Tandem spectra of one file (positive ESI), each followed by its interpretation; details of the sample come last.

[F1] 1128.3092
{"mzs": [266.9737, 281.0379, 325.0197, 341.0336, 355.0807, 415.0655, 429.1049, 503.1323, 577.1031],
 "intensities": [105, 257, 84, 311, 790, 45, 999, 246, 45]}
Reads as siloxane background ion. This scan alone may not settle the call. RT = 68.9 min

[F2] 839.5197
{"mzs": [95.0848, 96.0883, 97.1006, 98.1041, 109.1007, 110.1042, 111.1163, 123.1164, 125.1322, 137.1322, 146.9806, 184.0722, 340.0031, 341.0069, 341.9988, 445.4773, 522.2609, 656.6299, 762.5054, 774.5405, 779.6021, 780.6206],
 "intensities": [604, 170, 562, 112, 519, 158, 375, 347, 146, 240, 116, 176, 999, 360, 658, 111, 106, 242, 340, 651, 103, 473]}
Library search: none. No confident formula. By mass alone: 137.1322 C10H17+, 125.1322 C9H17+, 123.1164 C9H15+, 111.1163 C8H15+, 109.1007 C8H13+, 97.1006 C7H13+, 95.0848 C7H11+. RT = 68.7 min

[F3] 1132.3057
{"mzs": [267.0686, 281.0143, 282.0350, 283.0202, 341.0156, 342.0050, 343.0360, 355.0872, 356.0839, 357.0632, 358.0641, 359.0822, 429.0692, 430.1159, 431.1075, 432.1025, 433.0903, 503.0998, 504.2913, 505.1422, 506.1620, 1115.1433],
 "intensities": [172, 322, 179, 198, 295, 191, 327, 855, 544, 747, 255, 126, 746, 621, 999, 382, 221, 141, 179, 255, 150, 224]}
Reads as siloxane background ion. This scan alone may not settle the call. RT = 68.9 min

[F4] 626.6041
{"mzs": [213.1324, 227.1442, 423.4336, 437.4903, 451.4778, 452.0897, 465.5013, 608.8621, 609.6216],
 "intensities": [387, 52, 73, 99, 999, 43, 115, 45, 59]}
Tentative composition C39H80NO4+. This scan alone may not settle the call. RT = 68.8 min

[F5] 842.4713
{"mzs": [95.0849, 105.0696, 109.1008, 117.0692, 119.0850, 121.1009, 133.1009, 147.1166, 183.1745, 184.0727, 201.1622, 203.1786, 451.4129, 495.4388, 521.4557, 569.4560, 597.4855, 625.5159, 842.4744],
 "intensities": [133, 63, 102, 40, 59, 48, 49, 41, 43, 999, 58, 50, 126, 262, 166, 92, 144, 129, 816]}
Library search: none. No confident formula. By mass alone: 119.0850 C9H11+, 109.1008 C8H13+, 105.0696 C8H9+, 95.0849 C7H11+. RT = 68.7 min

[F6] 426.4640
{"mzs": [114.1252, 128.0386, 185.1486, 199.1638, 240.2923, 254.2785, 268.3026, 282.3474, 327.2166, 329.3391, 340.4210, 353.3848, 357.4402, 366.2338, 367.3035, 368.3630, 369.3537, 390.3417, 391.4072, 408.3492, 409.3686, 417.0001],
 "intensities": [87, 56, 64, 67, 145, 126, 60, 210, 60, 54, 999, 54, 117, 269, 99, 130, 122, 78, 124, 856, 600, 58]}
Ion formula C28H60NO+; adduct and structure open. This scan alone may not settle the call. Some main peaks are unassigned, so the spectrum may be mixed. RT = 68.4 min

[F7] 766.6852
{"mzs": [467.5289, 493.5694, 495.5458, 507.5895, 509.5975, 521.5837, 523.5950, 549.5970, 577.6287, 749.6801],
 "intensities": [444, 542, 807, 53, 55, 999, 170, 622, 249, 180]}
Ion formula C47H92NO6+; adduct and structure open. This scan alone may not settle the call. RT = 68.7 min

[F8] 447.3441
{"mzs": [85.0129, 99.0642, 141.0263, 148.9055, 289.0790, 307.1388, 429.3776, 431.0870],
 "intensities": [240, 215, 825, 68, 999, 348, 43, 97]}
Tentative composition C28H47O4+. This scan alone may not settle the call. Some main peaks are unassigned, so the spectrum may be mixed. RT = 68.5 min

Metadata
Sample origin: Homo sapiens
Acquired on: LTQ Orbitrap Velos
Run details: material: Calu-3 2B4 cells; method: lipidomics, positive mode; treatment: MERS-CoV delta4b mutant infection; time: 7 hours
Dataset: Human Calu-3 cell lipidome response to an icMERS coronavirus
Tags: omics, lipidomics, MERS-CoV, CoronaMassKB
